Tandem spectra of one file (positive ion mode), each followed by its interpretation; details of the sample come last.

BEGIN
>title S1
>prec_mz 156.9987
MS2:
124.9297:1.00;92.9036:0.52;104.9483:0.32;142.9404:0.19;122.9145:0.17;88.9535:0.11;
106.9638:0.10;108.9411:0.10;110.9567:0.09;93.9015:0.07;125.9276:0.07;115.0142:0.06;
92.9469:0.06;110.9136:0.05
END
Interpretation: Likely inorganic or metal-containing ion. (p = 0.80) The spectrum may be mixed. RT = 1164 s CE 32.

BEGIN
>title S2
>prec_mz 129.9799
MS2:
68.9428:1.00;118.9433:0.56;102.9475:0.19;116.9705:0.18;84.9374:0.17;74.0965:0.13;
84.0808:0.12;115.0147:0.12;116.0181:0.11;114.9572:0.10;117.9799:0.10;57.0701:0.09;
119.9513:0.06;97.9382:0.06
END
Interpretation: Likely inorganic or metal-containing ion. (p = 0.80) The spectrum may be mixed. RT = 1164 s CE 32.

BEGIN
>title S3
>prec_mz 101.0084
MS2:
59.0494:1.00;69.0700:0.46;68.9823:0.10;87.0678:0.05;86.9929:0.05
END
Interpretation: Formula: undetermined. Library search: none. The spectrum may be mixed. RT = 1164 s CE 32.

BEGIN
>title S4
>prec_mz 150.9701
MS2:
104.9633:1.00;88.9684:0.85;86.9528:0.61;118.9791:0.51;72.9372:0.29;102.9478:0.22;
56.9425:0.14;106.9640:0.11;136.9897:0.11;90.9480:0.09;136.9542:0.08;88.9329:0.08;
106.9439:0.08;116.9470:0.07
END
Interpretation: Likely inorganic or metal-containing ion. (p = 0.80) The spectrum may be mixed. RT = 1164 s CE 32.

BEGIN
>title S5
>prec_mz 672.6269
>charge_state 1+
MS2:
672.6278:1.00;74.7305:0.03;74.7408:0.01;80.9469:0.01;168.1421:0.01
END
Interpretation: Ion formula C42H83NNaO3+; adduct and structure open. Another ion of the same compound would help confirm this. RT = 1165 s CE 32.

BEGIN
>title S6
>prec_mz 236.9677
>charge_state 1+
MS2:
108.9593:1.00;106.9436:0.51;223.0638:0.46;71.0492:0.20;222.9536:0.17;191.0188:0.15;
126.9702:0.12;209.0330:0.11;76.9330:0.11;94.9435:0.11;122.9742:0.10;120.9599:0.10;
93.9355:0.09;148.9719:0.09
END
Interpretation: Likely iron adduct ion: FeC4H6N4O3Na+. (p = 0.89) The spectrum may be mixed. RT = 1165 s CE 32.

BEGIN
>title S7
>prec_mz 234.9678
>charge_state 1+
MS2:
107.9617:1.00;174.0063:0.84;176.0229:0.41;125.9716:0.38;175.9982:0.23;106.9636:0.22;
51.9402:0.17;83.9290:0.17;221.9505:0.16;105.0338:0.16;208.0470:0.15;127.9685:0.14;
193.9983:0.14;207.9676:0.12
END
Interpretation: Likely inorganic or metal-containing ion. (p = 0.80). RT = 1166 s CE 32.

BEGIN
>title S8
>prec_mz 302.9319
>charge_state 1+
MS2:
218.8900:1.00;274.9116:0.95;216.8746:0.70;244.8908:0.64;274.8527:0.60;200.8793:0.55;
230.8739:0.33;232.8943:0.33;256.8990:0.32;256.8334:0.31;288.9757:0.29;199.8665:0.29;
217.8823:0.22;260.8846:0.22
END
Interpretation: Likely inorganic or metal-containing ion. (p = 0.80) The spectrum may be mixed. RT = 1166 s CE 32.

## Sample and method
Instrument: Thermo Q Exactive HF-X Orbitrap
Run type: pooled QC
Sample: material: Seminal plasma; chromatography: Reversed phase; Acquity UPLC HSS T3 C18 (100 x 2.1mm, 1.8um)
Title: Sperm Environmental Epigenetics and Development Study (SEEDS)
